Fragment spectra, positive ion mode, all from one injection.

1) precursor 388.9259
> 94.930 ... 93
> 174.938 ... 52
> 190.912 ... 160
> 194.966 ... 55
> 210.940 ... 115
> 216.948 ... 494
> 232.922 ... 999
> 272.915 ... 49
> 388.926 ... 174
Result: Likely inorganic or metal-containing ion. (p = 0.80). RT = 0.9 min

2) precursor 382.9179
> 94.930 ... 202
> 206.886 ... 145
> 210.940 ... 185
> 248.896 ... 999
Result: Likely inorganic or metal-containing ion. (p = 0.80). RT = 1.0 min

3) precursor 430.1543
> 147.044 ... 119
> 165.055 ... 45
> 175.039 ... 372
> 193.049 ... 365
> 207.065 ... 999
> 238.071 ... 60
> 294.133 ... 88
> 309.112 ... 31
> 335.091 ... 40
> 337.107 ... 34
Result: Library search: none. No confident formula. RT = 1.0 min

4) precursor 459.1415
> 89.060 ... 280
> 94.930 ... 272
> 121.065 ... 234 = C8H9O+
> 133.086 ... 168
> 247.037 ... 425 = C14H8NaO3+
> 248.896 ... 814
> 251.068 ... 999 = C14H12NaO3+
> 316.183 ... 164
> 427.282 ... 278
> 459.141 ... 938 = precursor
Result: Ion formula probably C25H24NaO7+. (p = 0.54). RT = 0.9 min

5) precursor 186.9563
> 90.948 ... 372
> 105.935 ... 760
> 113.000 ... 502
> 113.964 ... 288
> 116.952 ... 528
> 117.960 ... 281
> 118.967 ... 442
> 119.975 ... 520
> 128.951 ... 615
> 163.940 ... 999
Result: Likely inorganic or metal-containing ion. (p = 0.80). RT = 1.2 min

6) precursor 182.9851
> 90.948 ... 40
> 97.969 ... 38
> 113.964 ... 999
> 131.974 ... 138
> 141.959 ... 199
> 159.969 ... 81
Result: Likely inorganic or metal-containing ion. (p = 0.80). RT = 1.2 min

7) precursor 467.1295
> 155.019 ... 199 = C3H7O7+
> 229.047 ... 130 = C11H10NaO4+
> 245.051 ... 218
> 347.083 ... 356
> 379.152 ... 238 = C21H24NaO5+ loss of C2O4
> 391.115 ... 251 = C21H20NaO6+ loss of C2H4O3
> 407.103 ... 280
> 423.141 ... 324 = C22H24NaO7+ loss of CO2
> 435.105 ... 420 = C22H20NaO8+ loss of CH4O
> 467.131 ... 999 = precursor
Result: Ion C23H24NaO9+, likely [M+Na]+ of C23H24O9; structure open. A better scan would help confirm this. (p = 0.83). RT = 1.1 min

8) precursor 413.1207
> 94.930 ... 111
> 147.044 ... 222 = C9H7O2+
> 175.039 ... 425 = C10H7O3+
> 191.070 ... 138 = C11H11O3+
> 193.049 ... 367 = C10H9O4+
> 207.065 ... 999 = C11H11O4+
> 232.922 ... 376
> 251.089 ... 93
> 303.065 ... 94 = C19H11O4+
> 363.086 ... 104 = C21H15O6+ loss of CH6O2
Result: Ion formula probably C22H21O8+. (p = 0.59). RT = 0.9 min

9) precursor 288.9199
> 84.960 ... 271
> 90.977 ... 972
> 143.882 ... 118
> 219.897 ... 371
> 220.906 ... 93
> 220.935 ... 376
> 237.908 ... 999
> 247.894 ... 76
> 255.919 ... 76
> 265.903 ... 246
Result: Likely inorganic or metal-containing ion. (p = 0.80). RT = 1.4 min

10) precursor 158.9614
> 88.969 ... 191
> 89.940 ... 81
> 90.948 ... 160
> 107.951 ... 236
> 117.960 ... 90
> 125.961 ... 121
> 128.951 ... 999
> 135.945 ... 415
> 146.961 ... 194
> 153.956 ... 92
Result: Likely inorganic or metal-containing ion. (p = 0.80). RT = 1.3 min

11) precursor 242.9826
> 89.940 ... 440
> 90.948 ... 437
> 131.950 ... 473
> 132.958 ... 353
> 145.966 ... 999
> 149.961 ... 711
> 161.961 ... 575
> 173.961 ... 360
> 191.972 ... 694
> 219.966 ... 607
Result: Likely inorganic or metal-containing ion. (p = 0.80). RT = 1.4 min

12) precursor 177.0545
> 88.969 ... 117
> 91.055 ... 141 = C7H7+ loss of C3H2O3
> 93.070 ... 386 = C7H9+ loss of C3O3
> 107.951 ... 92
> 121.065 ... 213 = C8H9O+ loss of C2O2
> 128.951 ... 525
> 135.945 ... 204
> 146.961 ... 131
> 149.060 ... 999 = C9H9O2+ loss of CO
> 177.054 ... 433 = precursor
Result: Ion formula probably C10H9O3+. (p = 0.72). RT = 1.4 min

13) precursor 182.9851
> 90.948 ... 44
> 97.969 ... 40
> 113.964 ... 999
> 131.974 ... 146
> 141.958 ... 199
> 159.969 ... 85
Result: Likely inorganic or metal-containing ion. (p = 0.80). RT = 1.4 min

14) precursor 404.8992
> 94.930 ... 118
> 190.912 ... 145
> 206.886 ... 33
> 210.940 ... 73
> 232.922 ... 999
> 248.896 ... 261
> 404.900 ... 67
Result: Likely inorganic or metal-containing ion. (p = 0.80). RT = 1.0 min

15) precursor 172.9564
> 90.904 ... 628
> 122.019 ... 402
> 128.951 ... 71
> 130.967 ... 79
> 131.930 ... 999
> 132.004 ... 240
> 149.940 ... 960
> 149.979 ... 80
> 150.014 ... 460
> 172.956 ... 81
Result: Likely inorganic or metal-containing ion. (p = 0.80). RT = 1.3 min

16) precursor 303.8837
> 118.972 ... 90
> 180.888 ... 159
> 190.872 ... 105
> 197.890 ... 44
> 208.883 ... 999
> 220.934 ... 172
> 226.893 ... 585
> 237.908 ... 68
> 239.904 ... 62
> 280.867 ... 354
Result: Likely inorganic or metal-containing ion. (p = 0.80). RT = 1.4 min

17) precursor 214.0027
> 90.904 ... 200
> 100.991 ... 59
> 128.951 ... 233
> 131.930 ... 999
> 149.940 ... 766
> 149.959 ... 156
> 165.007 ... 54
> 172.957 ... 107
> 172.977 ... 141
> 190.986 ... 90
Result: Likely inorganic or metal-containing ion. (p = 0.80). RT = 1.3 min

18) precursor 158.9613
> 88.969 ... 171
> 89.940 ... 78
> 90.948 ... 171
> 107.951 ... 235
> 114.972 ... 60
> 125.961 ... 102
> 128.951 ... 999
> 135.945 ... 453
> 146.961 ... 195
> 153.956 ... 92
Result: Likely inorganic or metal-containing ion. (p = 0.80). RT = 1.3 min

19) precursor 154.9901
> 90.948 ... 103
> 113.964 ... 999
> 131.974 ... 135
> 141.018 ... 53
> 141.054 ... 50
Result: Likely iron adduct ion: FeC4H7N2O+. (p = 0.86). RT = 1.3 min

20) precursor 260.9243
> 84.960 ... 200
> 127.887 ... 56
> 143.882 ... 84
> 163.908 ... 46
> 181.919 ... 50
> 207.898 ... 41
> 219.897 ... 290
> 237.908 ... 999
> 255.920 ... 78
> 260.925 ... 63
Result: Likely inorganic or metal-containing ion. (p = 0.80). RT = 1.4 min

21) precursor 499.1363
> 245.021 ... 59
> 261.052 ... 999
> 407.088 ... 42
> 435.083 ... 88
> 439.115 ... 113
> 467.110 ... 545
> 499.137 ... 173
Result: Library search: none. Formula candidates: C27H24NaO8+ 0.47. RT = 0.9 min

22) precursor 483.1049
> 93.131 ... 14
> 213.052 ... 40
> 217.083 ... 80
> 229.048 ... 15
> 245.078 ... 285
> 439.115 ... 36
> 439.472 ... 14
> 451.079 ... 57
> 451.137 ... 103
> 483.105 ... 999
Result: Ion formula probably C23H24KO9+. This ion alone may not settle the call. RT = 1.0 min

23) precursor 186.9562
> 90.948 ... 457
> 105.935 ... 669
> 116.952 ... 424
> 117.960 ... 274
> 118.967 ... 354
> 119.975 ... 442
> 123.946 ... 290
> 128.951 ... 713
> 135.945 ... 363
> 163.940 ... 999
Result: Likely inorganic or metal-containing ion. (p = 0.80). RT = 1.3 min

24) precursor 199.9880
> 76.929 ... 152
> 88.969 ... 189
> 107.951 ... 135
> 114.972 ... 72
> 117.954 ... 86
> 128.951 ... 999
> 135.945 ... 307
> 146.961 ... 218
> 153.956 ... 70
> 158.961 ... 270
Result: Likely inorganic or metal-containing ion. (p = 0.80). RT = 1.2 min

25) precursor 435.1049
> 94.930 ... 32
> 190.086 ... 60
> 208.096 ... 169
> 210.940 ... 177
> 222.113 ... 35
> 229.047 ... 999 = C11H10NaO4+
> 244.045 ... 35
> 255.061 ... 107
> 391.116 ... 341 = C21H20NaO6+ loss of CO2
> 435.106 ... 113 = precursor
Result: Ion formula probably C22H20NaO8+. (p = 0.69). RT = 0.9 min

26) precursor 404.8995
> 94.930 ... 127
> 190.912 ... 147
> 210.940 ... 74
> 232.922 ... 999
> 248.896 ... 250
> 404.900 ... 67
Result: Likely inorganic or metal-containing ion. (p = 0.80). RT = 1.1 min

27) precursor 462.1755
> 147.044 ... 103 = C9H7O2+
> 175.039 ... 281 = C10H7O3+
> 193.049 ... 236 = C10H9O4+
> 207.065 ... 999 = C11H11O4+
> 363.086 ... 36
Result: Ion C23H28NO9+, likely [M+NH4]+ of C23H24O9; structure open. (p = 0.80). RT = 1.2 min

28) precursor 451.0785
> 177.905 ... 36
> 214.089 ... 33
> 245.021 ... 999 = C11H10KO4+
> 245.077 ... 61
> 271.033 ... 235
> 298.112 ... 33
> 325.036 ... 35
> 407.089 ... 179
> 451.077 ... 189 = precursor
Result: Ion formula probably C22H20KO8+. This ion alone may not settle the call. (p = 0.53). RT = 0.9 min

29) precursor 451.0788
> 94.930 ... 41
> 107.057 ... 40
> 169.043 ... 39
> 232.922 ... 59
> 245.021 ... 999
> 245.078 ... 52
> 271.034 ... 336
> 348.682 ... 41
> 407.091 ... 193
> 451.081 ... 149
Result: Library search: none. No confident formula. Losses from the precursor: CO2 to 407.091. RT = 1.0 min

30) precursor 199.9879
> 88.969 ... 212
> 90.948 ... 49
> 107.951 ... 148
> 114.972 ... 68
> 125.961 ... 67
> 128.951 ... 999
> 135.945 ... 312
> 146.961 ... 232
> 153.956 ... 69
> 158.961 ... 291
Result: Likely inorganic or metal-containing ion. (p = 0.80). RT = 1.3 min

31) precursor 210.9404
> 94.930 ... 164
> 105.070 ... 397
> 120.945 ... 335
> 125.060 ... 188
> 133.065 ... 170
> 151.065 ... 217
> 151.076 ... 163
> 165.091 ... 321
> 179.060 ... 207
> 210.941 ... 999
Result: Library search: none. No confident formula. RT = 1.1 min

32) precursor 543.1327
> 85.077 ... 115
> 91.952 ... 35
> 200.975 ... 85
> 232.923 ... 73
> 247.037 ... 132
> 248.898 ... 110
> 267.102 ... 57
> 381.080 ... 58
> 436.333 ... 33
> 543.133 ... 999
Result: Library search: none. No confident formula. Losses from the precursor: C6H10O5 to 381.080. RT = 1.0 min

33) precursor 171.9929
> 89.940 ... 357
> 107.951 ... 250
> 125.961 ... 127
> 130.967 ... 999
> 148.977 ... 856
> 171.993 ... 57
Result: Likely inorganic or metal-containing ion. (p = 0.80). RT = 1.3 min

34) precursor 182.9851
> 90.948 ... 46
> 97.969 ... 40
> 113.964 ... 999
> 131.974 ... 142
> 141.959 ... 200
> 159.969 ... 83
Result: Likely inorganic or metal-containing ion. (p = 0.80). RT = 1.3 min

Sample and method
Organism or sample type: Stachytarpheta cayennensis
MS platform: Q Exactive
Method: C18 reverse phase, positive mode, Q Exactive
Latitude and longitude as deposited: 21.62 N, 158.01 W
Extract: methanol-water (4:1)
Material: plant
Data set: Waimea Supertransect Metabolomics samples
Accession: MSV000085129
